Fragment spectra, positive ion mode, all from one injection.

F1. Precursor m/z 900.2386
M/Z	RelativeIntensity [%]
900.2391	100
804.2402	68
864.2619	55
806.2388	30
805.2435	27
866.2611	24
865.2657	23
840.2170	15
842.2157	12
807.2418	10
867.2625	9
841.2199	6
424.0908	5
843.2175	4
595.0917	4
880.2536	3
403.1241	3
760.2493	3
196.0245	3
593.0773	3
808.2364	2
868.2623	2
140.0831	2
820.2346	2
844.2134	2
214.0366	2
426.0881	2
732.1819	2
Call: Losses from the precursor: HCl to 864.2619, C2H4O2 to 840.2170. No confident formula. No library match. It comes off at 164 s.

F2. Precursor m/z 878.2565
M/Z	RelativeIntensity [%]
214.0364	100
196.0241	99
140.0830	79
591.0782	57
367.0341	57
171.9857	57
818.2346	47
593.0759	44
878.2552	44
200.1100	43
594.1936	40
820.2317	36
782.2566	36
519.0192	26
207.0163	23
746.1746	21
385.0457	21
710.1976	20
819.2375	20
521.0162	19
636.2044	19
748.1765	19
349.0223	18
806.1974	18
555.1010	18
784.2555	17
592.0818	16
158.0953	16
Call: Losses from the precursor: C2H4O2 to 818.2346. No confident formula. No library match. It comes off at 164 s.

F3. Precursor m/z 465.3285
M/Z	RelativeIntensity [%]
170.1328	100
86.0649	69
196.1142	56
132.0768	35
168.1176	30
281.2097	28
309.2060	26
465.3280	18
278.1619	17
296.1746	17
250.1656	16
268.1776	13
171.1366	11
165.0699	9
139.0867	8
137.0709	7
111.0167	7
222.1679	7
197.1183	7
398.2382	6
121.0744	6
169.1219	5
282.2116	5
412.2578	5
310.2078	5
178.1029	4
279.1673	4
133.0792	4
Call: Small ions: 139.0867 C7H11N2O+, 137.0709 C7H9N2O+. No confident formula. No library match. It comes off at 181 s.

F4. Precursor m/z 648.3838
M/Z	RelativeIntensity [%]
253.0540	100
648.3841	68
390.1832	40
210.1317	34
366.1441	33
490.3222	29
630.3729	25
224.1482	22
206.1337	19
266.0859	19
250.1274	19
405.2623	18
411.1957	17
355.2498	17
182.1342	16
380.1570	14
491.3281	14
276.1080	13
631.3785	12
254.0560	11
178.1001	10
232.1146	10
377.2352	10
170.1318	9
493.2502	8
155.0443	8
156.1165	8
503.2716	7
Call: Losses from the precursor: H2O to 630.3729. No confident formula. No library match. It comes off at 181 s.

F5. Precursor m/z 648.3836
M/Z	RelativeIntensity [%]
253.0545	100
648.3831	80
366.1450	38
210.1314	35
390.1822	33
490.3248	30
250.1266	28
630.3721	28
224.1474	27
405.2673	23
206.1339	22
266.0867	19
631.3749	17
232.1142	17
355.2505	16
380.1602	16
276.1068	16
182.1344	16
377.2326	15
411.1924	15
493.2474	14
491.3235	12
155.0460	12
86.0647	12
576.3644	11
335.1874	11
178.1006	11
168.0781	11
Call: Losses from the precursor: H2O to 630.3721. No confident formula. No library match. It comes off at 183 s.

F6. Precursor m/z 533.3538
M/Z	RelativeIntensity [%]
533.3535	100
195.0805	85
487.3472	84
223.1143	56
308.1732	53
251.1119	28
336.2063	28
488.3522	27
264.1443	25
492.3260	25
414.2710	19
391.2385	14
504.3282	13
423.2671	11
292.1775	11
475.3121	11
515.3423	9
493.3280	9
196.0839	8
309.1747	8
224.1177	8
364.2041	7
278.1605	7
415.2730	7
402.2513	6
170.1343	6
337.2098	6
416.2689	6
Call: Losses from the precursor: H2O to 515.3423, CH2O2 to 487.3472. No confident formula. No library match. It comes off at 183 s.

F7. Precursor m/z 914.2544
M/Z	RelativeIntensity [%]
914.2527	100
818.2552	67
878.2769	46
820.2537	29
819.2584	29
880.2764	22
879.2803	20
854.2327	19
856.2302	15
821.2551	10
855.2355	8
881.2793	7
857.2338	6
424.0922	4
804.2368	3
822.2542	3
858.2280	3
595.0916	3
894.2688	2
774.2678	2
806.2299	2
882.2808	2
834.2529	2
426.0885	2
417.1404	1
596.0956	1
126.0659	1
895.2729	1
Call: Losses from the precursor: HCl to 878.2769, C2H4O2 to 854.2327. No confident formula. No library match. It comes off at 186 s.

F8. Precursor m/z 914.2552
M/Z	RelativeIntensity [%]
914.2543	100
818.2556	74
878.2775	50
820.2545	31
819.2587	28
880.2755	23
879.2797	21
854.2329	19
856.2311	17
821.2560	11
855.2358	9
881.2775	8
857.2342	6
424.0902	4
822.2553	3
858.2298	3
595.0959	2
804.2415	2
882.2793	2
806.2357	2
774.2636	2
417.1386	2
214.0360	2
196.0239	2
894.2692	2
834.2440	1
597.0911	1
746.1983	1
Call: Losses from the precursor: HCl to 878.2775, C2H4O2 to 854.2329. No confident formula. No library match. It comes off at 187 s.

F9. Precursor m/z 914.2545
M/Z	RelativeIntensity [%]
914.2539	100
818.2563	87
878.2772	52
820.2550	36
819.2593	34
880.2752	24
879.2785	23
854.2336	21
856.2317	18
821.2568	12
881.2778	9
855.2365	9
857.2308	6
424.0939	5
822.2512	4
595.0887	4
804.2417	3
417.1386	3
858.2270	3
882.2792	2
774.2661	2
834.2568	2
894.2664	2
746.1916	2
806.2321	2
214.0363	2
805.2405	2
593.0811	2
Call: Losses from the precursor: HCl to 878.2772, C2H4O2 to 854.2336. No confident formula. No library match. It comes off at 190 s.

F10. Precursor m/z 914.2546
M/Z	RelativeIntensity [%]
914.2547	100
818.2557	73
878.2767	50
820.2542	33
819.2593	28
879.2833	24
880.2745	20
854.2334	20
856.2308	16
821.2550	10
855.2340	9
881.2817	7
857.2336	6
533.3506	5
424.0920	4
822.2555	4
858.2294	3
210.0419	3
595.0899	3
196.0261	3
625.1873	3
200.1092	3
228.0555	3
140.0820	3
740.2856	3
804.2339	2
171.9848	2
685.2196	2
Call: Losses from the precursor: HCl to 878.2767, C2H4O2 to 854.2334. No confident formula. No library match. It comes off at 192 s.

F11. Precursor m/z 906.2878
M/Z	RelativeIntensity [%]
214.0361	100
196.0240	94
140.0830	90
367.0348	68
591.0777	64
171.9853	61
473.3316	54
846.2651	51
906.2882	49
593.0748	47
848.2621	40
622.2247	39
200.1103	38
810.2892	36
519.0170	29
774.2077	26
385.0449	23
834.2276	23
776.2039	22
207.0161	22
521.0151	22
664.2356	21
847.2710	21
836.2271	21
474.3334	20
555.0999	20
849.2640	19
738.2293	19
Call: Losses from the precursor: C2H4O2 to 846.2651. No confident formula. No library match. It comes off at 207 s.

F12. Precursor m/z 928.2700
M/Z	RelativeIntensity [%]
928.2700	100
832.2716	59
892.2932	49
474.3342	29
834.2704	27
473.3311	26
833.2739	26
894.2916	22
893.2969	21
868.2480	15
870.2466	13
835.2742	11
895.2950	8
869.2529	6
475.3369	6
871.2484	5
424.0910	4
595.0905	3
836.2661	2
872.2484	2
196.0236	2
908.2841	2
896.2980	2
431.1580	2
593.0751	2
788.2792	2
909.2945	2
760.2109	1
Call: Losses from the precursor: HCl to 892.2932, C2H4O2 to 868.2480. No confident formula. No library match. It comes off at 208 s.

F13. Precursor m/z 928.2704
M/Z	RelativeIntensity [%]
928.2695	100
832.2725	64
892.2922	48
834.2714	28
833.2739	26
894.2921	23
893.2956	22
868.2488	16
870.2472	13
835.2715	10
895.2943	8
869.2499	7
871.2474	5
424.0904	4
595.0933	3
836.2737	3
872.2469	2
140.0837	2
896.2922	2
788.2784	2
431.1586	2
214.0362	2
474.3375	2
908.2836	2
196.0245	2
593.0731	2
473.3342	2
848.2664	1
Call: Losses from the precursor: HCl to 892.2922, C2H4O2 to 868.2488. No confident formula. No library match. It comes off at 209 s.

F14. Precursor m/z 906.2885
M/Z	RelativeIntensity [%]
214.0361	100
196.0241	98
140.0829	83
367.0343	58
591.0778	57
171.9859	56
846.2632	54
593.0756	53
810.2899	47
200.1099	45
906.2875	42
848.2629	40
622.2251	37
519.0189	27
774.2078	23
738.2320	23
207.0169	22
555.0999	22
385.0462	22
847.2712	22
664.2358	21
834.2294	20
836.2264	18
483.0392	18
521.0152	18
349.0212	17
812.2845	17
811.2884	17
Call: No confident formula. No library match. It comes off at 209 s.

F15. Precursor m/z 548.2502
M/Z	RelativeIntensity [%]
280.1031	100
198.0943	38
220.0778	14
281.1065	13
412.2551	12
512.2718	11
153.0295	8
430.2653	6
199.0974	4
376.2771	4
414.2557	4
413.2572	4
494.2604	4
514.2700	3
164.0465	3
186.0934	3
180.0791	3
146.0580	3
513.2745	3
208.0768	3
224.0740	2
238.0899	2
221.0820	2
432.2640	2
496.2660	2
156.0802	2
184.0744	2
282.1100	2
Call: Losses from the precursor: HCl to 512.2718. Small ions: 153.0295 C6H5N2O3+. No confident formula. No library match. It comes off at 216 s.

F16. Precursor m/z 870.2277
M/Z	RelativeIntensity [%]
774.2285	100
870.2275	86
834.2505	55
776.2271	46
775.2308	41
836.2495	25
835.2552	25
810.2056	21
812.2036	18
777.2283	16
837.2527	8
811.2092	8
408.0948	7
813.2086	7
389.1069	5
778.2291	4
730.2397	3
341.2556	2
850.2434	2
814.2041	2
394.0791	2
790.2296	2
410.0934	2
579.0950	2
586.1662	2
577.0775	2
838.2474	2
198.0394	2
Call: Losses from the precursor: HCl to 834.2505, C2H4O2 to 810.2056. No confident formula. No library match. It comes off at 216 s.

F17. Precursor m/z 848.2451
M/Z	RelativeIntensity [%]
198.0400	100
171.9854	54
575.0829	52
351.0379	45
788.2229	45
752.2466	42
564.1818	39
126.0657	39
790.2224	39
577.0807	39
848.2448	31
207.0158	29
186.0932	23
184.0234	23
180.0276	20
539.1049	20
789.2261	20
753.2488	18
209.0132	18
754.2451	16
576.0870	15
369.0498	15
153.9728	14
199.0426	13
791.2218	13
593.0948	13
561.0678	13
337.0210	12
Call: Losses from the precursor: C2H4O2 to 788.2229. Small ions: 126.0657 C5H8N3O+. No confident formula. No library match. It comes off at 216 s.

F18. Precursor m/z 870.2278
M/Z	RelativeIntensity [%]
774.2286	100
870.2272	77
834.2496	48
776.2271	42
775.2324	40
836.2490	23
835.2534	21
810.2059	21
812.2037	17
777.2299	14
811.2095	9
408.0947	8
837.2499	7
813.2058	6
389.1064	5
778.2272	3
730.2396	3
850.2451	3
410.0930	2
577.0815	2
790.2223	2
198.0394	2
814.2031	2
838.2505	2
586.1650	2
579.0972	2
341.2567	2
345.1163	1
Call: Losses from the precursor: HCl to 834.2496, C2H4O2 to 810.2059. No confident formula. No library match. It comes off at 217 s.

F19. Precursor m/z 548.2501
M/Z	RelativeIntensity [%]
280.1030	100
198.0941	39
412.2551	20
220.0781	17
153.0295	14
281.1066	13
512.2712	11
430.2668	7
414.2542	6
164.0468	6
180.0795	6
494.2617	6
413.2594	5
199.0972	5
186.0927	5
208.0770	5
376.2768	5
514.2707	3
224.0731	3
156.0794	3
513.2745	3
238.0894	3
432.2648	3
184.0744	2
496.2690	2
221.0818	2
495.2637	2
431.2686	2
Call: Losses from the precursor: HCl to 512.2712. Small ions: 153.0295 C6H5N2O3+. No confident formula. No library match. It comes off at 218 s.

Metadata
Organism or sample type: Moorena bouillonii
Acquired on: impact HD
Run details: extract: dichloromethane-methanol (2:1); material: cyanobacterial biomass; latitude and longitude as deposited: 16.85 N, 112.35 E; shrimp association: shrimp; setting: Paracel Islands
Dataset: Moorena bouillonii extracts
